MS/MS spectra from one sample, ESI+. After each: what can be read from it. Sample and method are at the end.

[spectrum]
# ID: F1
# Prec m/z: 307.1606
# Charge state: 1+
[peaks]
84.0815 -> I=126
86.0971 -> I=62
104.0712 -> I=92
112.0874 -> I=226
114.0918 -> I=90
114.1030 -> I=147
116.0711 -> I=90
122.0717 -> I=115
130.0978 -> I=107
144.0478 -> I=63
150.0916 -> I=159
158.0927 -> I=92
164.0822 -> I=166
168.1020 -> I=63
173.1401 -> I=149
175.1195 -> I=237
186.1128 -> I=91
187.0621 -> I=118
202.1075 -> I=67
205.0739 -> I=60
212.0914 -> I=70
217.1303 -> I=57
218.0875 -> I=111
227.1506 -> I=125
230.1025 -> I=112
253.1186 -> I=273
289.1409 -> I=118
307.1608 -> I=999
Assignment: Mass differences fit C5H8O4 to 175.1195. Small ions: 173.1401 C7H17N4O+, 158.0927 C6H12N3O2+, 150.0916 C9H12NO+, 130.0978 C5H12N3O+, 122.0717 C6H8N3+, 116.0711 C5H10NO2+, 114.1030 C5H12N3+, 114.0918 C6H12NO+, 104.0712 C4H10NO2+, 86.0971 C5H12N+, 84.0815 C5H10N+. No confident formula. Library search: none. It comes off at 0.3 min.

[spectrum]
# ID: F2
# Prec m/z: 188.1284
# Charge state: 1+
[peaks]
84.0450 -> I=27 [C4H6NO+ (C5H12O2 lost)]
84.0814 -> I=54 [C5H10N+ (C4H8O3 lost)]
85.0291 -> I=28 [C4H5O2+ (C5H13NO lost)]
86.0607 -> I=11
86.0970 -> I=108 [C5H12N+ (C4H6O3 lost)]
100.0762 -> I=359 [C5H10NO+ (C4H8O2 lost)]
110.0604 -> I=23 [C6H8NO+ (C3H10O2 lost)]
112.1125 -> I=61 [C7H14N+ (C2H4O3 lost)]
114.0553 -> I=32 [C5H8NO2+ (C4H10O lost)]
114.0917 -> I=202 [C6H12NO+ (C3H6O2 lost)]
116.0709 -> I=60 [C5H10NO2+ (C4H8O lost)]
116.1072 -> I=21 [C6H14NO+ (C3H4O2 lost)]
117.0743 -> I=79
117.1026 -> I=57
128.0708 -> I=27 [C6H10NO2+ (C3H8O lost)]
128.1072 -> I=71 [C7H14NO+ (C2H4O2 lost)]
130.0864 -> I=12
131.1180 -> I=44
132.0658 -> I=38 [C5H10NO3+ (C4H8 lost)]
142.0863 -> I=26 [C7H12NO2+ (C2H6O lost)]
143.1181 -> I=11
170.0637 -> I=23
170.0812 -> I=29
170.1176 -> I=106 [C9H16NO2+ (H2O lost)]
170.1654 -> I=14
171.1493 -> I=508
188.1283 -> I=999 [C9H18NO3+ precursor]
Assignment: Ion formula C9H18NO3+; adduct and structure open. It comes off at 0.3 min.

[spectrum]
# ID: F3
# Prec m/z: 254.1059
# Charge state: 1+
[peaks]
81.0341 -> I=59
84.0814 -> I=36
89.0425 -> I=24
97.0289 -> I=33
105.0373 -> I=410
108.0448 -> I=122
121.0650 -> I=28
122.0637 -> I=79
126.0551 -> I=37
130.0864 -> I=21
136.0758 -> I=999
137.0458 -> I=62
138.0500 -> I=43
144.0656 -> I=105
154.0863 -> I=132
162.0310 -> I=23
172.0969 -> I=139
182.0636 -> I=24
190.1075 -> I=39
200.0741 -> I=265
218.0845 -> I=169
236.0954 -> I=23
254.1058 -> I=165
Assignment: Ion formula probably C10H14N5O3+. What was isolated is the M+2 isotope of that ion. It comes off at 0.3 min.

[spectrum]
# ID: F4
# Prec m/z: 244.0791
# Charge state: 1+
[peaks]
83.0610 -> I=19
84.0450 -> I=20 [C4H6NO+ (C4H9NaO5 lost)]
84.0814 -> I=252 [C5H10N+ (C3H5NaO6 lost)]
95.0610 -> I=13
100.0762 -> I=50 [C5H10NO+ (C3H5NaO5 lost)]
101.1079 -> I=26
112.0510 -> I=274
112.0871 -> I=13
114.0918 -> I=89 [C6H12NO+ (C2H3NaO5 lost)]
116.0710 -> I=96 [C5H10NO2+ (C3H5NaO4 lost)]
124.0372 -> I=15 [C4H7NNaO2+ (C4H8O4 lost)]
129.0660 -> I=12
129.1025 -> I=46
143.0316 -> I=15 [C4H8NaO4+ (C4H7NO2 lost)]
147.0765 -> I=15
147.1129 -> I=27
157.0347 -> I=14
175.0453 -> I=22
190.0979 -> I=23
203.0532 -> I=46 [C6H12NaO6+ (C2H3N lost)]
208.1085 -> I=32
209.1286 -> I=14
226.0689 -> I=167 [C8H13NNaO5+ (H2O lost)]
226.1189 -> I=72
226.1540 -> I=19
227.1029 -> I=58
227.1380 -> I=22
244.0793 -> I=999 [C8H15NNaO6+ precursor]
Assignment: Likely formula C8H15NO6 ([M+Na]+, ion C8H15NNaO6+). It comes off at 0.3 min.
Ranked candidates for C8H15NO6 [M+Na]+: N-Acetyl-D-Mannosamine, CC(=O)NC(C=O)C(O)C(O)C(O)CO (0.18); N-acetylglucosamine, CC(=O)NC1C(O)OC(CO)C(O)C1O (0.10); not listed (0.72)

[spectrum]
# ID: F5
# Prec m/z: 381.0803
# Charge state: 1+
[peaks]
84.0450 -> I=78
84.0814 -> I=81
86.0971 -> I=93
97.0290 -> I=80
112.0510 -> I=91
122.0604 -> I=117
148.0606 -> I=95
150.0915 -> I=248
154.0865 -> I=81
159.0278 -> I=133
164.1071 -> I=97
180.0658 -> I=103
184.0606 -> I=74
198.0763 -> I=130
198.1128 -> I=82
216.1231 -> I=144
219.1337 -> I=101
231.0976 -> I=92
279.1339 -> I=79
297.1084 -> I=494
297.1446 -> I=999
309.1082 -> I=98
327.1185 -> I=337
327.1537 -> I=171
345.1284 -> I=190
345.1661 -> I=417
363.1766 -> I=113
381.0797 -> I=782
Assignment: Small ions: 154.0865 C8H12NO2+, 150.0915 C9H12NO+, 122.0604 C7H8NO+, 97.0290 C5H5O2+, 86.0971 C5H12N+, 84.0814 C5H10N+, 84.0450 C4H6NO+. No confident formula. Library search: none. It comes off at 0.3 min.

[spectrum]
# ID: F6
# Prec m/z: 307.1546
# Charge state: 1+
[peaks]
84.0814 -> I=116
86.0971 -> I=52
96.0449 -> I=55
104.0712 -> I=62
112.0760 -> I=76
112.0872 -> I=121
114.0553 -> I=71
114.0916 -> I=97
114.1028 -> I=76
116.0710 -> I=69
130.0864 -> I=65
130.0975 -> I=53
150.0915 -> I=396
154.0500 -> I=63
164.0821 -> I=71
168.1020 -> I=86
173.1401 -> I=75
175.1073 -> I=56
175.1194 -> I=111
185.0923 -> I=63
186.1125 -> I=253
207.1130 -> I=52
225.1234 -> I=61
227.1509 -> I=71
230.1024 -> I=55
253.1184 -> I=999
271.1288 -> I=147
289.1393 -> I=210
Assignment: Small ions: 173.1401 C7H17N4O+, 150.0915 C9H12NO+, 130.0975 C5H12N3O+, 130.0864 C6H12NO2+, 116.0710 C5H10NO2+, 114.1028 C5H12N3+, 114.0916 C6H12NO+, 114.0553 C5H8NO2+, 112.0872 C5H10N3+, 112.0760 C6H10NO+, 104.0712 C4H10NO2+, 96.0449 C5H6NO+, 86.0971 C5H12N+, 84.0814 C5H10N+. No confident formula. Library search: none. It comes off at 0.4 min.

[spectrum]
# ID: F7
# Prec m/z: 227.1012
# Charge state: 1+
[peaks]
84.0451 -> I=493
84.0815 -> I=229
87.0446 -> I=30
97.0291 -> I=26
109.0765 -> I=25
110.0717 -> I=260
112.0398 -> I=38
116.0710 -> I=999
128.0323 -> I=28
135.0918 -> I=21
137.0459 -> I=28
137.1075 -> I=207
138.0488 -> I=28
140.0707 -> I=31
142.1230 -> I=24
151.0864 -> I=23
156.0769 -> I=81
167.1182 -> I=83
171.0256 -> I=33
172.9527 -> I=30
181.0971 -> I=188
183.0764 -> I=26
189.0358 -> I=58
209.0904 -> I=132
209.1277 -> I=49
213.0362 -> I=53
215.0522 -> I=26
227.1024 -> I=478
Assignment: Mass differences fit H2O to 209.0904, CH2O2 to 181.0971. Small ions: 167.1182 C9H15N2O+, 156.0769 C6H10N3O2+, 137.1075 C8H13N2+, 116.0710 C5H10NO2+, 84.0815 C5H10N+, 84.0451 C4H6NO+. No confident formula. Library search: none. It comes off at 0.4 min.

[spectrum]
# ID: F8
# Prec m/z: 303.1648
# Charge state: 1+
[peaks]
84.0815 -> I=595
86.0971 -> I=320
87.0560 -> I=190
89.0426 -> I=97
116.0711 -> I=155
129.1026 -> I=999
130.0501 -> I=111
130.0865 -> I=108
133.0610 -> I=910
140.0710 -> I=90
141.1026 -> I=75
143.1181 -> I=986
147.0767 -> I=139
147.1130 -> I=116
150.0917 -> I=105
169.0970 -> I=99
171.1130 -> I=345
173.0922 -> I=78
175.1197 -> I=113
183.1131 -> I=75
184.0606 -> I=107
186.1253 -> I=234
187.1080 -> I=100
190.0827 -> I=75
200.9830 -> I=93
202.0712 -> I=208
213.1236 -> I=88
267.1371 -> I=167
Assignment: Small ions: 173.0922 C7H13N2O3+, 171.1130 C8H15N2O2+, 147.1130 C6H15N2O2+, 147.0767 C5H11N2O3+, 143.1181 C7H15N2O+, 141.1026 C7H13N2O+, 140.0710 C7H10NO2+, 130.0865 C6H12NO2+, 130.0501 C5H8NO3+, 129.1026 C6H13N2O+, 116.0711 C5H10NO2+, 87.0560 C3H7N2O+, 86.0971 C5H12N+, 84.0815 C5H10N+. No confident formula. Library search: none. It comes off at 0.4 min.

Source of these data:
Organism or sample type: Mus musculus
Instrument: Q Exactive
Study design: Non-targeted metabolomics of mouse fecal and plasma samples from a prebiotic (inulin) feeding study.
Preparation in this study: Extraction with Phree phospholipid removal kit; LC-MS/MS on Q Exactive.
Extract: Phree phospholipid removal kit
Material: feces
Treatment: inulin prebiotic
Data set: Plasma and Fecal Samples
Keywords: metabolomics, plasma
